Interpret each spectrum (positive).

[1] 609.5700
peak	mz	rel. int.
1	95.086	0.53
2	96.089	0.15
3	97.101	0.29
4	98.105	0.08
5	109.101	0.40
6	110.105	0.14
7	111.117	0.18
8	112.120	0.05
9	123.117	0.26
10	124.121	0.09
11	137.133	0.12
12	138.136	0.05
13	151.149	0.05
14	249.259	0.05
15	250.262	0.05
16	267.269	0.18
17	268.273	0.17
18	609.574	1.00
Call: Low-mass fragments fit 151.149 C11H19+, 137.133 C10H17+, 123.117 C9H15+, 111.117 C8H15+, 109.101 C8H13+, 97.101 C7H13+, 95.086 C7H11+. No formula scored well. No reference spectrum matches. Retention 1492 s.

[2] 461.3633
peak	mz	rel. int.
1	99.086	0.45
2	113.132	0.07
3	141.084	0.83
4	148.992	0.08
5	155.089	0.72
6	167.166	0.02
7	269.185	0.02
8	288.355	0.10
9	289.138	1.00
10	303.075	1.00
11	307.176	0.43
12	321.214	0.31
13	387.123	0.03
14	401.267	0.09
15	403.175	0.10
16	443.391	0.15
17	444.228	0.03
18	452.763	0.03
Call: Composition C29H49O4+; not identified further. A better scan would help confirm this. Some main peaks are unassigned, so the spectrum may be mixed. Retention 1519 s.

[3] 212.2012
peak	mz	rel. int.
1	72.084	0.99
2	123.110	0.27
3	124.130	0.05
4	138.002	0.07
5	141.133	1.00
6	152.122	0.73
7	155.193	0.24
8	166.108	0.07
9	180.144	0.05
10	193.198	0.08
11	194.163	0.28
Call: Ion formula probably C13H26NO+. Retention 1513 s.

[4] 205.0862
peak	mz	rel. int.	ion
1	135.103	0.03
2	145.079	0.07
3	149.096	1.00	C10H13O+
4	162.152	0.04
5	163.115	0.23
6	163.951	0.29
7	177.091	0.08	C11H13O2+
8	187.168	0.26
Call: Ion formula probably C12H13O3+. Confidence 0.83. Retention 1557 s.
Candidates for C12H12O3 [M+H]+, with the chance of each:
4-ethyl-7-methoxycoumarin, CCc1cc(=O)oc2cc(OC)ccc12, p=0.27
6-hydroxy-5,7,8-trimethylchromen-2-one, Cc1c(O)c(C)c2ccc(=O)oc2c1C, p=0.04
other, p=0.69

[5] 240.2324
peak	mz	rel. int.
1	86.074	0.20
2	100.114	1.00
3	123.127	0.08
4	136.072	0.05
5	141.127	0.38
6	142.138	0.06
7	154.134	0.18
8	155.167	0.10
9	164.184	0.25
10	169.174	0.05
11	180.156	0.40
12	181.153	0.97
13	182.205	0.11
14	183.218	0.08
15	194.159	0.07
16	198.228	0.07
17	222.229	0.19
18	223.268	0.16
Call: Ion formula probably C15H30NO+. Retention 1554 s.

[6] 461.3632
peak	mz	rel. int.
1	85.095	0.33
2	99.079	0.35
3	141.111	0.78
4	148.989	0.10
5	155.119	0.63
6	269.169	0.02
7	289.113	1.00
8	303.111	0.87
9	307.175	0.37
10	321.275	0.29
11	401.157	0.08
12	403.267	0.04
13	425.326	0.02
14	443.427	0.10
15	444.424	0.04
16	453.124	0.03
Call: Composition C29H49O4+; not identified further. A better scan would help confirm this. Some main peaks are unassigned, so the spectrum may be mixed. Retention 1556 s.

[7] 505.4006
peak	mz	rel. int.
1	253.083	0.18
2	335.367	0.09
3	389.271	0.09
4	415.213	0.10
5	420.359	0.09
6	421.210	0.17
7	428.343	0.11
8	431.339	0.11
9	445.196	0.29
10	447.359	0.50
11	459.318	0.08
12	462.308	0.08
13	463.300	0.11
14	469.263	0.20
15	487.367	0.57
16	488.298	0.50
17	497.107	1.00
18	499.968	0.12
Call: Ion formula probably C30H53N2O4+. A better scan would help confirm this. Retention 1528 s.

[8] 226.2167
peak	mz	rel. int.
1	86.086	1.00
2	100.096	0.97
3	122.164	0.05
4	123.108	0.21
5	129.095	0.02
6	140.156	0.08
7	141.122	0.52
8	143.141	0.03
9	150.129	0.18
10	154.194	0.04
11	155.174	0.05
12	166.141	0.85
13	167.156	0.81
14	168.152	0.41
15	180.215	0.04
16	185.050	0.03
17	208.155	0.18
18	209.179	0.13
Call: Ion formula probably C14H28NO+. A better scan would help confirm this. Retention 1590 s.

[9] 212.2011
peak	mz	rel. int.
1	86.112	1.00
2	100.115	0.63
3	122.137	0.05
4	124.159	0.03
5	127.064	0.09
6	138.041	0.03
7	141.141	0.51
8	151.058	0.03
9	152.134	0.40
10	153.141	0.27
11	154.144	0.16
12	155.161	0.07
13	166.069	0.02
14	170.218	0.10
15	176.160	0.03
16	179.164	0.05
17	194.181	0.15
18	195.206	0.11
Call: Ion formula probably C13H26NO+. A better scan would help confirm this. Retention 1602 s.

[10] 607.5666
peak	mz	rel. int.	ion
1	95.086	0.31	C7H11+
2	96.089	0.01
3	97.101	0.16	C7H13+
4	109.101	0.23	C8H13+
5	110.105	0.01
6	111.117	0.10	C8H15+
7	123.117	0.16	C9H15+
8	124.121	0.01
9	125.133	0.02	C9H17+
10	137.133	0.08	C10H17+
11	151.149	0.03	C11H19+
12	165.164	0.02	C12H21+
13	179.180	0.01
14	193.196	0.01
15	249.259	0.05	C18H33+
16	267.269	0.16	C18H35O+
17	268.273	0.02
18	607.569	1.00	C39H75O4+ precursor
Call: Composition C39H75O4+; not identified further. Class: Glycerolipids. Confidence 1.00. Retention 1491 s.

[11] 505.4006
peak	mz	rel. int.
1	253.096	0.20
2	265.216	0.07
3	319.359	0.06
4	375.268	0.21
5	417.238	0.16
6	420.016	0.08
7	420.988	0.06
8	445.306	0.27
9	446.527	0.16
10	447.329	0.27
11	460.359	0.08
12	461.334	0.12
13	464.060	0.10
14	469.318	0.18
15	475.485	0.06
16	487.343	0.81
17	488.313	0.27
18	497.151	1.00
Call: Ion formula probably C30H53N2O4+. A better scan would help confirm this. Retention 1548 s.

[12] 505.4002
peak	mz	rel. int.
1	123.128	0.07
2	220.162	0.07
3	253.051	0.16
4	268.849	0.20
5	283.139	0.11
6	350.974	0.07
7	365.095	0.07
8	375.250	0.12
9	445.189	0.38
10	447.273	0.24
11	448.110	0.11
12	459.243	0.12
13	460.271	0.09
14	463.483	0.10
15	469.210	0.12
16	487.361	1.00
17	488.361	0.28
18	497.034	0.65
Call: Ion formula probably C30H53N2O4+. A better scan would help confirm this. Retention 1600 s.

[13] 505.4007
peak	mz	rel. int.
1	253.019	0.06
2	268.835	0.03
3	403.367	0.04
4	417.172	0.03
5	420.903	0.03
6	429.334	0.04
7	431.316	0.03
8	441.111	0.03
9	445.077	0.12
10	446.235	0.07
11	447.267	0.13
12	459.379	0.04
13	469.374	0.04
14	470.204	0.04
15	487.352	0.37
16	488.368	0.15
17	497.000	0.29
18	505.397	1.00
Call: Ion formula probably C30H53N2O4+. A better scan would help confirm this. Retention 1569 s.

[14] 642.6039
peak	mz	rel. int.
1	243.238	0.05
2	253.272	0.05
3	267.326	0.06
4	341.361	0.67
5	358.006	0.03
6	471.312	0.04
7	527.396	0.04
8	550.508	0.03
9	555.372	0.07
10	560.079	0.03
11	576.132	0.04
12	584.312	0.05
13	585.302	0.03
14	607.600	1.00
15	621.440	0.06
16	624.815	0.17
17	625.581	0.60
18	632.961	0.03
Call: Ion formula probably C39H80NO5+. Retention 1492 s.

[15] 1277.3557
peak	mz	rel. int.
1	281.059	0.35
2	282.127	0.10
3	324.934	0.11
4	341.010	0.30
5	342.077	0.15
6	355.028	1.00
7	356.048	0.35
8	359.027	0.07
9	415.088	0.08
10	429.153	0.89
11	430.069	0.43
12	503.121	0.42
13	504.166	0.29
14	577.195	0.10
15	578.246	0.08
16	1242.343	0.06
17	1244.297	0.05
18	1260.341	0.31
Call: Likely siloxane background ion. A better scan would help confirm this. Confidence 0.93. Retention 1562 s.

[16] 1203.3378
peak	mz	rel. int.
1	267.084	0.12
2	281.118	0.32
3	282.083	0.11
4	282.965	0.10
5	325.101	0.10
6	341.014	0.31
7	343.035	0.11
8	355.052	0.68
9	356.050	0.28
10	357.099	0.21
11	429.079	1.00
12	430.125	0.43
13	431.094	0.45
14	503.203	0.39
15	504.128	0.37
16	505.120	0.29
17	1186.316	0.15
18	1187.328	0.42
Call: Likely siloxane background ion. A better scan would help confirm this. Confidence 0.93. Retention 1544 s.

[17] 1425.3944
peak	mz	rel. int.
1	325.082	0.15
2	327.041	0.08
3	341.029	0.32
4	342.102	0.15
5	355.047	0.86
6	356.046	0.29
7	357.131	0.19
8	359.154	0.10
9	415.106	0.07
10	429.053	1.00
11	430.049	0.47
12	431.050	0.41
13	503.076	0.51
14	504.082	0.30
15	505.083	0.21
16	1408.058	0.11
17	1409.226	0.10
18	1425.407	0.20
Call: Likely siloxane background ion. A better scan would help confirm this. Confidence 0.93. Retention 1595 s.

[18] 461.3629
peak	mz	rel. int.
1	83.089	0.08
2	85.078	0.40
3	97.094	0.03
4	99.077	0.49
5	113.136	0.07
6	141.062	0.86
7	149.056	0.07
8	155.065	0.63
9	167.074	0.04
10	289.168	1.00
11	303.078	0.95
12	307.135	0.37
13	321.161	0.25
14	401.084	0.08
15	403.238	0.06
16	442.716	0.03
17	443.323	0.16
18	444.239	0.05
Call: Ion formula probably C29H49O4+. A better scan would help confirm this. Some main peaks are unassigned, so the spectrum may be mixed. Retention 1593 s.

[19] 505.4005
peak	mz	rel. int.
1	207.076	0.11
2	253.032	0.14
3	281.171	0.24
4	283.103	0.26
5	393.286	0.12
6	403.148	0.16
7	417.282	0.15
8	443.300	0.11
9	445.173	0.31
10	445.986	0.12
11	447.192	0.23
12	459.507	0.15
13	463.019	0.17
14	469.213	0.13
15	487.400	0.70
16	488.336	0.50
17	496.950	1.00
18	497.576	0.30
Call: Ion formula probably C30H53N2O4+. A better scan would help confirm this. Retention 1499 s.

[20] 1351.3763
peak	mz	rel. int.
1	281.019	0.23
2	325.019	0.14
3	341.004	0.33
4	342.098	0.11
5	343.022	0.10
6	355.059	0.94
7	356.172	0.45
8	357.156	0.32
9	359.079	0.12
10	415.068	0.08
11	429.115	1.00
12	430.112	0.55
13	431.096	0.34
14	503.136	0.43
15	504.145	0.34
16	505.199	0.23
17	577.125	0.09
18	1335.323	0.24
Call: Likely siloxane background ion. A better scan would help confirm this. Confidence 0.93. Retention 1581 s.

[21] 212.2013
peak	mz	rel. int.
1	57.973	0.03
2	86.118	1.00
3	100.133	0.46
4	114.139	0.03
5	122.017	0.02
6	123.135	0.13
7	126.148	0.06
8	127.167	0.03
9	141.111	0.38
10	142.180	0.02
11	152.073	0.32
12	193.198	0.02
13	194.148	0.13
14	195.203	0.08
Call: Ion formula probably C13H26NO+. A better scan would help confirm this. Retention 1552 s.

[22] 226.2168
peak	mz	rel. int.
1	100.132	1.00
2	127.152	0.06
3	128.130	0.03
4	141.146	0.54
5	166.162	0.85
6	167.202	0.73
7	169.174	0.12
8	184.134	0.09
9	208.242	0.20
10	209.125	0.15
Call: Ion formula probably C14H28NO+. A better scan would help confirm this. Retention 1529 s.

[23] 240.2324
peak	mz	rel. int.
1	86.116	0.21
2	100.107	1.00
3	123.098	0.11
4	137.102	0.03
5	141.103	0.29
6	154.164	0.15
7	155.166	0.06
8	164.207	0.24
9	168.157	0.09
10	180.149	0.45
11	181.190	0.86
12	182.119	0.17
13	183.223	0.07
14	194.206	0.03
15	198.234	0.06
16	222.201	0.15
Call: Ion formula probably C15H30NO+. A better scan would help confirm this. Retention 1604 s.

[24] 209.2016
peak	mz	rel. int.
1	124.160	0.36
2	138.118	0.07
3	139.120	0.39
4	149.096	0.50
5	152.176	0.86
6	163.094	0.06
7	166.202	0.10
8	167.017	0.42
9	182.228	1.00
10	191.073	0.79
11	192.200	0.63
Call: Composition C13H25N2+; not identified further. A better scan would help confirm this. Retention 1575 s.

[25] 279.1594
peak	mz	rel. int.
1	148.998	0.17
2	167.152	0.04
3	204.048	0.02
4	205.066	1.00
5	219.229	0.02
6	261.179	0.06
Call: Composition C16H23O4+; not identified further. A better scan would help confirm this. Some main peaks are unassigned, so the spectrum may be mixed. Retention 1527 s.

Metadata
Mass spectrometer: LTQ Velos ETD
Study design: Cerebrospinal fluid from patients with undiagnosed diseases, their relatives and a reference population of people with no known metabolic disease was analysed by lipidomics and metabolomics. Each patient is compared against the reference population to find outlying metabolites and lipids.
Method: LC-MS/MS lipidomics, positive mode
Run type: pooled QC
Dataset: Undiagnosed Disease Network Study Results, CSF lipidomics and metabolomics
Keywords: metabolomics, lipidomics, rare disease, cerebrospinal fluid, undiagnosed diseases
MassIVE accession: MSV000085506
